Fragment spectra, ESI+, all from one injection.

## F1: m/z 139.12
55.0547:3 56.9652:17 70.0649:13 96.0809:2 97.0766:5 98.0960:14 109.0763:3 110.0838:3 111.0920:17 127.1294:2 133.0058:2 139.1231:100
The ion at 70.0649 would be the monomer if this is a proton-bound dimer. No formula scored well. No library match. RT 229 s.

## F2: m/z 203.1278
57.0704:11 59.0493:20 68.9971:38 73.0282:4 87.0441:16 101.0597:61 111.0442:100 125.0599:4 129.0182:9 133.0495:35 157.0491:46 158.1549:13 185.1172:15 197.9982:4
Small ions: 133.0495 C5H9O4+, 101.0597 C5H9O2+, 87.0441 C4H7O2+, 59.0493 C3H7O+, 57.0704 C4H9+. No formula scored well. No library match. RT 232 s.

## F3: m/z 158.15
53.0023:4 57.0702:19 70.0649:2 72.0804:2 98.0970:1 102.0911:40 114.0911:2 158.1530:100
No formula scored well. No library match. RT 225 s.

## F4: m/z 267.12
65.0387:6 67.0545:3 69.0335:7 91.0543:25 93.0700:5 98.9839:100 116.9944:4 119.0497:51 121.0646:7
Small ions: 91.0543 C7H7+, 69.0335 C4H5O+, 65.0387 C5H5+. No formula scored well. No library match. RT 231 s.

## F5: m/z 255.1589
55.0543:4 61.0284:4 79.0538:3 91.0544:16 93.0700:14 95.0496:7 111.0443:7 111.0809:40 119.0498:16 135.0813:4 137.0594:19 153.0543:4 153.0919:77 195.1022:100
Small ions: 111.0809 C7H11O+, 111.0443 C6H7O2+, 95.0496 C6H7O+, 93.0700 C7H9+, 91.0544 C7H7+. No formula scored well. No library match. RT 224 s.

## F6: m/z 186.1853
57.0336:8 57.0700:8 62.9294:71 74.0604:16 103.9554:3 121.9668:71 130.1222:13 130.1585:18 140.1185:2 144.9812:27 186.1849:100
Small ions: 74.0604 C3H8NO+, 57.0700 C4H9+, 57.0336 C3H5O+. No formula scored well. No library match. RT 227 s.

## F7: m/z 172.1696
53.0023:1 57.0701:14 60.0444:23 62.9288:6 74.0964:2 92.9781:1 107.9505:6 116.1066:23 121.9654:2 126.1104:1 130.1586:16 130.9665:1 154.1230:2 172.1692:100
Small ions: 130.1586 C8H20N+, 116.1066 C6H14NO+, 74.0964 C4H12N+, 60.0444 C2H6NO+, 57.0701 C4H9+. No formula scored well. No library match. RT 222 s.

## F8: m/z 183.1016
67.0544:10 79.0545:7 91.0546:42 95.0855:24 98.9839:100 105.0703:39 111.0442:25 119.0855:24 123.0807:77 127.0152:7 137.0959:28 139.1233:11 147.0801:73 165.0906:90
Small ions: 137.0959 C9H13O+, 123.0807 C8H11O+, 119.0855 C9H11+, 111.0442 C6H7O2+, 105.0703 C8H9+, 95.0855 C7H11+, 91.0546 C7H7+, 79.0545 C6H7+, 67.0544 C5H7+. No formula scored well. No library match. RT 228 s.

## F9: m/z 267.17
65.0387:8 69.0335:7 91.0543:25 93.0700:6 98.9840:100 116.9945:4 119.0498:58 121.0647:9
Small ions: 121.0647 C8H9O+, 93.0700 C7H9+, 91.0543 C7H7+, 69.0335 C4H5O+, 65.0387 C5H5+. No formula scored well. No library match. RT 226 s.

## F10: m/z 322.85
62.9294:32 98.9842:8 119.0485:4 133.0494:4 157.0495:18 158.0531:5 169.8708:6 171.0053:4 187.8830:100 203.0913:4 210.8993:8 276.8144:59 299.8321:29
Reads as inorganic or metal-containing ion. RT 222 s.

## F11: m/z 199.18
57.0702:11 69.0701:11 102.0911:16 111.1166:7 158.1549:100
Small ions: 111.1166 C8H15+, 102.0911 C5H12NO+, 69.0701 C5H9+, 57.0702 C4H9+. No formula scored well. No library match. RT 227 s.

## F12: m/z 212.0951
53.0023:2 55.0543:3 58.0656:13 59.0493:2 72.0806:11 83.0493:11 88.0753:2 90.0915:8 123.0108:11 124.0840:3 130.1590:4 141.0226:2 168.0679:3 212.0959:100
Small ions: 90.0915 C4H12NO+, 88.0753 C4H10NO+, 72.0806 C4H10N+, 59.0493 C3H7O+, 58.0656 C3H8N+, 55.0543 C4H7+. No formula scored well. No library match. RT 222 s.

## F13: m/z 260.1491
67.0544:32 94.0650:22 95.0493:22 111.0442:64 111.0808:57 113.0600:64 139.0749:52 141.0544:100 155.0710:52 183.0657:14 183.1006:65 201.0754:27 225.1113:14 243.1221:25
Small ions: 141.0544 C7H9O3+, 113.0600 C6H9O2+, 111.0808 C7H11O+, 111.0442 C6H7O2+, 95.0493 C6H7O+, 94.0650 C6H8N+, 67.0544 C5H7+. No formula scored well. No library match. RT 227 s.

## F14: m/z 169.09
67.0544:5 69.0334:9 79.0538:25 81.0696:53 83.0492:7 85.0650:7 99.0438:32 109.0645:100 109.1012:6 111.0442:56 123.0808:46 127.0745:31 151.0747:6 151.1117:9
Small ions: 109.1012 C8H13+. No formula scored well. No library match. RT 232 s.

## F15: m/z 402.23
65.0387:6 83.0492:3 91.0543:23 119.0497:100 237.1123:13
Small ions: 91.0543 C7H7+, 65.0387 C5H5+. No formula scored well. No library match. RT 228 s.

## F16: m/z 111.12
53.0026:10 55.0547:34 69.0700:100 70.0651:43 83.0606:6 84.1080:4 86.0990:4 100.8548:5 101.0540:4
No formula scored well. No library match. RT 222 s.

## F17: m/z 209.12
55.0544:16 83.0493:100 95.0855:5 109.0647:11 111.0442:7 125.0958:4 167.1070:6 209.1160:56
No formula scored well. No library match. RT 225 s.

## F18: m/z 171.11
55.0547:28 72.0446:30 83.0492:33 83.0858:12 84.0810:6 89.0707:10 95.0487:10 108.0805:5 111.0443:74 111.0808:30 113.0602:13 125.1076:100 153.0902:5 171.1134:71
Small ions: 89.0707 C3H9N2O+. No formula scored well. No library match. RT 233 s.

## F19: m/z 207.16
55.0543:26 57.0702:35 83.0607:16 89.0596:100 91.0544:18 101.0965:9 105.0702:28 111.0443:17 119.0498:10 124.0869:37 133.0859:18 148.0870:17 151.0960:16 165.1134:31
Small ions: 165.1134 C8H13N4+, 148.0870 C8H10N3+, 133.0859 C6H13O3+, 124.0869 C6H10N3+, 101.0965 C6H13O+, 89.0596 C4H9O2+, 83.0607 C4H7N2+, 57.0702 C4H9+. No formula scored well. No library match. RT 223 s.

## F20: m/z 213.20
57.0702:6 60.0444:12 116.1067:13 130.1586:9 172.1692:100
No formula scored well. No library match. RT 230 s.

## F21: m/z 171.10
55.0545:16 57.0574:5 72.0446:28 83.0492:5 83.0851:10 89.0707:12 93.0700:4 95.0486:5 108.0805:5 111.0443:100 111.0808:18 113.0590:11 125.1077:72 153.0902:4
Small ions: 125.1077 C7H13N2+, 111.0808 C7H11O+, 111.0443 C6H7O2+, 83.0851 C6H11+, 83.0492 C5H7O+, 55.0545 C4H7+. No formula scored well. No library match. RT 227 s.

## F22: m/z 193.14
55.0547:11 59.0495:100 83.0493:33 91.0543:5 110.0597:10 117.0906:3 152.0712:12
No formula scored well. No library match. RT 226 s.

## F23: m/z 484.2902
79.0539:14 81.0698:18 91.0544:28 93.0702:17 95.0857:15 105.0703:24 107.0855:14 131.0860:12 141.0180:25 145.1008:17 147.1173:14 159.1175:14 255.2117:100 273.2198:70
Small ions: 147.1173 C11H15+, 145.1008 C11H13+, 131.0860 C10H11+, 107.0855 C8H11+, 105.0703 C8H9+, 95.0857 C7H11+, 93.0702 C7H9+, 91.0544 C7H7+, 81.0698 C6H9+, 79.0539 C6H7+. No formula scored well. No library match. RT 233 s.

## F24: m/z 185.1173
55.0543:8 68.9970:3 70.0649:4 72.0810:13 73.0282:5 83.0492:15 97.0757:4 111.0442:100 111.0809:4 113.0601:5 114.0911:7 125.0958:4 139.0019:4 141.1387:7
Small ions: 114.0911 C6H12NO+, 111.0442 C6H7O2+, 83.0492 C5H7O+, 55.0543 C4H7+. No formula scored well. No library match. RT 226 s.

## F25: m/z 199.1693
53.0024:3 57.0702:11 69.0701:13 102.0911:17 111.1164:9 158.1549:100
Small ions: 111.1164 C8H15+, 69.0701 C5H9+, 57.0702 C4H9+. No formula scored well. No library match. RT 226 s.

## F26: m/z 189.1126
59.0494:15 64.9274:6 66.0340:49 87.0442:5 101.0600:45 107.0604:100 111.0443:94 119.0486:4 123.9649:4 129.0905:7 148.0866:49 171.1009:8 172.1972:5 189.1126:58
Small ions: 148.0866 C8H10N3+, 107.0604 C6H7N2+, 101.0600 C5H9O2+, 66.0340 C4H4N+, 59.0494 C3H7O+. No formula scored well. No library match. RT 233 s.

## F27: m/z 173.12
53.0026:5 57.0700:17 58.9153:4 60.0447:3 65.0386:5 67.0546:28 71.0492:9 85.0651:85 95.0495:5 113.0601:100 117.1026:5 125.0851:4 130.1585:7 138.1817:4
No formula scored well. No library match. RT 222 s.

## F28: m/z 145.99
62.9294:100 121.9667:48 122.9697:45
Reads as inorganic or metal-containing ion. RT 229 s.

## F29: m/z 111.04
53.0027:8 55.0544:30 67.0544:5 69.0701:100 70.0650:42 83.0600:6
Small ions: 55.0544 C4H7+. No formula scored well. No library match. RT 224 s.

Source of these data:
Species: Homo sapiens
Mass spectrometer: Q Exactive
Study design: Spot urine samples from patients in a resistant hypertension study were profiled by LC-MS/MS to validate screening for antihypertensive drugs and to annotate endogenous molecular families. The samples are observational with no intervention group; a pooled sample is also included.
Clinical group: resistant hypertension patients
Method: pHILIC, Q Exactive, positive mode MS/MS
Smoking: NonSmoker
Extract: chloroform/methanol/water (1:3:1)
Material: urine
Dataset: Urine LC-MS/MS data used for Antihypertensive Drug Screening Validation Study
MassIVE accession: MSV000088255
